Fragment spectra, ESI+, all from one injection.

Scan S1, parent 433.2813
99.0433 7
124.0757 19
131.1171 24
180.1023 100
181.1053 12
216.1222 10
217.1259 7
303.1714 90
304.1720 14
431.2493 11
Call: Small ions: 124.0757 C7H10NO+. Retention time: 2.9 min.

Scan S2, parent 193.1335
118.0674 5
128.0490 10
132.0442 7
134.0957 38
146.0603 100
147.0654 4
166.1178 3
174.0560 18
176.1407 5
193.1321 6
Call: Ion formula probably C11H17N2O+. This ion alone may not settle the call. Some main peaks are unassigned, so the spectrum may be mixed. Retention time: 2.8 min.

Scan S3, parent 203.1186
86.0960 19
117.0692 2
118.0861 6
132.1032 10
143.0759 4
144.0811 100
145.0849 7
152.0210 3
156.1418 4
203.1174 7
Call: Ion formula probably C12H15N2O+. The call may need more than this one scan. Retention time: 3.1 min.
Fragment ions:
  144.0811 = C10H10N+ loss of C2H5NO
  203.1174 = precursor
Possible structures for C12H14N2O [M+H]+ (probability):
  N-Acetyltryptamine, CC(=O)NCCc1c[nH]c2ccccc12 0.14
  not listed 0.86

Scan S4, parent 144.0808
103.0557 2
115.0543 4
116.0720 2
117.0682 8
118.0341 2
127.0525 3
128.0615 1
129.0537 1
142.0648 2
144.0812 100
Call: Composition C10H10N+; not identified further. Retention time: 3.3 min.

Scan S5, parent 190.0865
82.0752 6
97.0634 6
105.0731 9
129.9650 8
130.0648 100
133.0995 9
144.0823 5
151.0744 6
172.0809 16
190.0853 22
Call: Likely formula C11H11NO2 ([M+H]+, ion C11H12NO2+). Retention time: 3.3 min.
Fragment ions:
  130.0648 = C9H8N+ loss of C2H4O2
  151.0744 = C9H11O2+ loss of C2HN
  190.0853 = precursor
Possible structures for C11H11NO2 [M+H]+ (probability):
  Indole-3-propionic acid, O=C(O)CCc1c[nH]c2ccccc12 0.26
  not listed 0.74

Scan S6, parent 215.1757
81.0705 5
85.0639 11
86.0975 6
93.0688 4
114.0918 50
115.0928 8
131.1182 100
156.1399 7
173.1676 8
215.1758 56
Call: Ion formula probably C11H23N2O2+. A better scan would help confirm this. Retention time: 2.9 min.
Fragment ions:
  81.0705 = C6H9+
  85.0639 = C5H9O+
  114.0918 = C6H12NO+
  131.1182 = C6H15N2O+ loss of C5H8O
  215.1758 = precursor

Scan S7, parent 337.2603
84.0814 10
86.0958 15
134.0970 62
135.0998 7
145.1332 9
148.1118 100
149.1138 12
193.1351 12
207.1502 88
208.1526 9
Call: Small ions: 148.1118 C10H14N+, 145.1332 C7H17N2O+. Retention time: 2.7 min.

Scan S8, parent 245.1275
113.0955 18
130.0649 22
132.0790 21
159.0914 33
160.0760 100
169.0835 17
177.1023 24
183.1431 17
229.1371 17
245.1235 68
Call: Small ions: 159.0914 C10H11N2+, 130.0649 C9H8N+. Retention time: 3.1 min.

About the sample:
Sample origin: Homo sapiens
Instrument: maXis
Preparation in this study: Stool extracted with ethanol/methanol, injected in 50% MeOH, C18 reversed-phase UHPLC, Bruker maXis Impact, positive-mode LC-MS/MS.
Sample metadata: extract: ethanol extraction; material: stool; recent antibiotic use: <6 months
Dataset: CMI - UVA Fecal Metabolomics 10.11.2018
Keywords: CMI, GNPS, Fecal, Metabolomics
MassIVE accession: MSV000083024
